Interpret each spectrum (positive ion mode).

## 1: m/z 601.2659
Big peaks: 261.0864 [C13H13N2O4+]	398.1704 [C21H24N3O5+]	464.1799 [C25H26N3O6+]	573.2694 [C32H37N4O6+ (loss of CO)]	601.2649 [C33H37N4O7+ precursor]
Mid-size peaks: 204.1017 [C12H14NO2+]	300.2022	318.2145	335.3281	418.1768 [C24H24N3O4+]	420.1899	436.1864 [C24H26N3O5+]	438.2020 [C24H28N3O5+]	527.2623	549.2162 [C32H29N4O5+ (loss of CH8O2)]	557.1955	583.2509
Small peaks: 94.8866	111.0946	168.9819	172.1320	203.2314	284.2093	335.3616	350.1099	415.4253	488.5287	530.8179	548.2543
ID: Ion formula probably C33H37N4O7+. (p = 0.58). Retention time: 5.8 min.

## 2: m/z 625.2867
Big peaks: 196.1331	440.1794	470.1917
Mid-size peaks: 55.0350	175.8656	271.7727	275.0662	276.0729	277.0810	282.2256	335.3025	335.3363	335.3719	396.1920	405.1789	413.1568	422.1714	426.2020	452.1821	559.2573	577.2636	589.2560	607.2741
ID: Composition C29H46NaO13+; not identified further. A better scan would help confirm this. Retention time: 5.8 min.

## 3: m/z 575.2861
Big peaks: 408.1911 [C23H26N3O4+]	438.2018 [C24H28N3O5+]
Mid-size peaks: 245.0917 [C13H13N2O3+]	382.2122 [C22H28N3O3+]	420.1917 [C24H26N3O4+]	545.2752 [C31H37N4O5+ (loss of CH2O)]	575.2872 [C32H39N4O6+ precursor]
Small peaks: 164.1070 [C10H14NO+]	285.1229 [C16H17N2O3+]	412.2226 [C23H30N3O4+]
ID: Ion formula probably C32H39N4O6+. (p = 0.63). Retention time: 5.9 min.

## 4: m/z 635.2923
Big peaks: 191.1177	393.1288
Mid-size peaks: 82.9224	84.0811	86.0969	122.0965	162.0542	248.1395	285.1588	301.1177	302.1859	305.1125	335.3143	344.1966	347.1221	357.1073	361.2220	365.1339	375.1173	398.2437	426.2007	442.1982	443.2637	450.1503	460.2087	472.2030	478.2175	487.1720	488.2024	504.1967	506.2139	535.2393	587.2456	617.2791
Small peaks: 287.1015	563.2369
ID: By mass alone: 122.0965 C8H12N+, 86.0969 C5H12N+, 84.0811 C5H10N+. Commonly read as 86.0969 (leucine or isoleucine immonium), though other structures fit. Ranked ion formulas (unconfirmed): C30H43N4O11+, score 0.34. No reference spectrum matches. Retention time: 5.9 min.

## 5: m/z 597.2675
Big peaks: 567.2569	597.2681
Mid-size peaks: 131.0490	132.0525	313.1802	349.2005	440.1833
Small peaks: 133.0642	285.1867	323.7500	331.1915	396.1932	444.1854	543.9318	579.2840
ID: Neutral losses: CH2O to 567.2569. Ranked ion formulas (unconfirmed): C27H42N4O9P+, score 0.17. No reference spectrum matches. Retention time: 5.9 min.

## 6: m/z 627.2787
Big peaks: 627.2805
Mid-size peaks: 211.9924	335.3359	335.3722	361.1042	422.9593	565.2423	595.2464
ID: Composition C33H40N4NaO7+; not identified further. Another ion of the same compound would help confirm this. Retention time: 5.9 min.

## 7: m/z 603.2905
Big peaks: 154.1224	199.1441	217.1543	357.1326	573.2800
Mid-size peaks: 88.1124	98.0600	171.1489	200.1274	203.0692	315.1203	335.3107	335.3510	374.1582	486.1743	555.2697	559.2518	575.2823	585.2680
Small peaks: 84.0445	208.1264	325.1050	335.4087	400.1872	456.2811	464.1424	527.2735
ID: Neutral losses: CH2O to 573.2800. By mass alone: 88.1124 C5H14N+. Ranked ion formulas (unconfirmed): C31H43N2O10+, score 0.10. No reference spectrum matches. Retention time: 5.9 min.

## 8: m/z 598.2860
Big peaks: 287.1999 [C19H27O2+]	333.2053 [C20H29O4+]
Mid-size peaks: 297.1845 [C20H25O2+]	315.1946 [C20H27O3+]
Small peaks: 127.0387	269.1891 [C19H25O+]	545.2421	563.2490	581.6260
ID: C29H44NO12+; most likely C29H40O12 as [M+NH4]+. No structure assigned. (p = 0.76). Retention time: 5.9 min.

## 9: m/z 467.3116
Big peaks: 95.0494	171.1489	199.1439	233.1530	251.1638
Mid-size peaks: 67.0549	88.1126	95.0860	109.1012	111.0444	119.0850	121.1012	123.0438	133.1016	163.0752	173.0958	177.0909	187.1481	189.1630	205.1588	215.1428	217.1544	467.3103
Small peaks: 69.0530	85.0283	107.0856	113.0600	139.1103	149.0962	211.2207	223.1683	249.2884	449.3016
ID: Ranked ion formulas (unconfirmed): C25H43N2O6+, score 0.75. Top candidate: [M+H]+ of C25H42N2O6. If C25H43N2O6+: fragment formulas: 251.1638 C15H23O3+, 233.1530 C15H21O2+, 217.1544 C10H21N2O3+, 215.1428 C15H19O+, 205.1588 C14H21O+, 199.1439 C10H19N2O2+, 189.1630 C14H21+, 187.1481 C14H19+, 177.0909 C11H13O2+, 173.0958 C12H13O+, 171.1489 C9H19N2O+, 163.0752 C10H11O2+, 149.0962 C10H13O+, 133.1016 C10H13+, 123.0438 C7H7O2+, 121.1012 C9H13+, 119.0850 C9H11+, 113.0600 C6H9O2+, 111.0444 C6H7O2+, 109.1012 C8H13+, 95.0860 C7H11+, 95.0494 C6H7O+, 88.1126 C5H14N+, 67.0549 C5H7+. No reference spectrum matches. Retention time: 6.0 min.

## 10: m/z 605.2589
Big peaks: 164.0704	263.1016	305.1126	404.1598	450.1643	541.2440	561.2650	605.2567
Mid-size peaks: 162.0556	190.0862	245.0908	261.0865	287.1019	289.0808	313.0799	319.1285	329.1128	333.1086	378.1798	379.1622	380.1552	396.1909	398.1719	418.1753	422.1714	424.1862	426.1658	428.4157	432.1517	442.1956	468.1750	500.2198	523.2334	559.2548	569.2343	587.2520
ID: Neutral losses: CH2O2 to 559.2548, CH2O2 + H2O to 541.2440. No formula scored well. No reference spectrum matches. Retention time: 6.0 min.

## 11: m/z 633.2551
Big peaks: 378.1805 [C22H27NaO4+•]	396.1911 [C22H29NaO5+•]	422.1701 [C23H27NaO6+•]	559.2542
Mid-size peaks: 164.0704	404.1605	408.1902	426.2031	452.1817	541.2413
Small peaks: 122.0965	136.0749	373.1371	395.1833	426.2518	466.1573	484.1705	496.1716	589.2635	603.2441
ID: Ion formula probably C30H42NaO13+. Another ion of the same compound would help confirm this. (p = 0.52). Retention time: 6.1 min.

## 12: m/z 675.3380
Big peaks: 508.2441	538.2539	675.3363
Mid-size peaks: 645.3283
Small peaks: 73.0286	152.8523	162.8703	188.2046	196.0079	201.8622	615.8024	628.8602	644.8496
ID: Neutral losses: CH2O to 645.3283. Ranked ion formulas (unconfirmed): C36H51O12+, score 0.51. Top candidate: [M+H]+ of C36H50O12. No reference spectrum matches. Retention time: 6.1 min.

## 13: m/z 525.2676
Big peaks: 278.1826	352.2191	384.2452	453.2101 [C22H30N4NaO5+ (loss of C4H8O)]	525.2679 [C26H38N4NaO6+ precursor]
Mid-size peaks: 137.0595 [C8H9O2+]	250.1875	277.1791	296.1941 [C13H27N3NaO3+]	351.2160
Small peaks: 69.0013	111.0445	138.0631	141.1044	232.1762	249.1842 [C16H25O2+]	278.1520 [C17H21NNaO+]	295.1880	321.2271	368.1945 [C19H27N3NaO3+]	383.2410	425.2164 [C21H30N4NaO4+]	507.2589 [C26H36N4NaO5+ (loss of H2O)]
ID: C26H38N4NaO6+; most likely C26H38N4O6 as [M+Na]+. No structure assigned. Another ion of the same compound would help confirm this. (p = 0.84). Retention time: 6.1 min.

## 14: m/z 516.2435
Big peaks: 173.1322 [C13H17+]	233.1532 [C15H21O2+]
Mid-size peaks: 119.0853 [C9H11+]	133.1013 [C10H13+]	145.1007 [C11H13+]	177.0898	187.1486 [C14H19+]	191.1055	335.3414
Small peaks: 61.9827	96.9323	171.1167	252.1318	309.2338	335.3955	376.3134
ID: C24H38NO11+; most likely C24H34O11 as [M+NH4]+. No structure assigned. (p = 0.89). Retention time: 6.2 min.

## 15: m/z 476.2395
Big peaks: 86.0969 [C5H12N+]	162.0910 [C10H12NO+]	448.2427 [C23H34N3O6+ (loss of CO)]
Mid-size peaks: 134.0962 [C9H12N+]	289.1551 [C16H21N2O3+]	299.1384 [C17H19N2O3+]	317.1497 [C17H21N2O4+]	335.1594 [C17H23N2O5+]	335.3587	335.3983	363.1558 [C18H23N2O6+]	402.2381 [C22H32N3O4+ (loss of C2H2O3)]	403.2248 [C22H31N2O5+ (loss of C2H3NO2)]	430.2355 [C23H32N3O5+ (loss of CH2O2)]	476.2428 [C24H34N3O7+ precursor]
Small peaks: 55.9263	82.9240	85.0699	188.0703 [C11H10NO2+]	228.1367	265.9353	274.1458
ID: Ion formula probably C24H34N3O7+. (p = 0.64). Retention time: 6.3 min.
Chance of each structure for C24H33N3O7 [M+H]+: CCC1NC(=O)C(Cc2ccccc2)OC(=O)C(CC(=O)O)N(C)C(=O)C(CC(C)C)NC1=O (in silico): 7%; CCC(C)C1NC(=O)C(Cc2ccccc2)NC(=O)C(CC(=O)O)NC(=O)C(C(C)C)OC1=O (in silico): 3%; CCC1NC(=O)C(C(C)CC)NC(=O)CNC(=O)C(C)OC(=O)C(Cc2ccccc2)OC1=O (in silico): 3%; none of these: 87%

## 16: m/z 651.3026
Big peaks: 275.1021 [C14H15N2O4+]	412.1861 [C22H26N3O5+]	452.1805 [C24H26N3O6+]	482.1915 [C25H28N3O7+]	484.2073 [C25H30N3O7+]	621.2917 [C33H41N4O8+ (loss of CH2O)]
Mid-size peaks: 261.0873 [C13H13N2O4+]	345.1075 [C17H17N2O6+]	347.1230 [C17H19N2O6+]	398.1716 [C21H24N3O5+]	402.1800 [C24H24N3O3+]	406.1750 [C23H24N3O4+]	458.2281 [C24H32N3O6+]	466.1970 [C25H28N3O6+]	496.2080 [C26H30N3O7+]	514.2180 [C26H32N3O8+]	539.2648	589.2644 [C32H37N4O7+ (loss of C2H6O2)]	603.2803 [C33H39N4O7+ (loss of CH4O2)]	615.2821 [C34H39N4O7+ (loss of 2 H2O)]	619.2744 [C33H39N4O8+ (loss of CH4O)]	633.2911 [C34H41N4O8+ (loss of H2O)]	651.3022 [C34H43N4O9+ precursor]
Small peaks: 210.1122 [C11H16NO3+]	222.1125	240.1222	301.1184	390.1798	408.1917	436.1872 [C24H26N3O5+]	440.2155	464.1812 [C25H26N3O6+]	527.2667	573.2696	601.2645	605.2957
ID: C34H43N4O9+; most likely C34H42N4O9 as [M+H]+. No structure assigned. (p = 0.77). Retention time: 6.3 min.

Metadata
Organism: Selaginella kraussiana
Mass spectrometer: Orbitrap Fusion
This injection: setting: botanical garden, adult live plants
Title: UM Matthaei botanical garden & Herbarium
Tags: Plant peptides
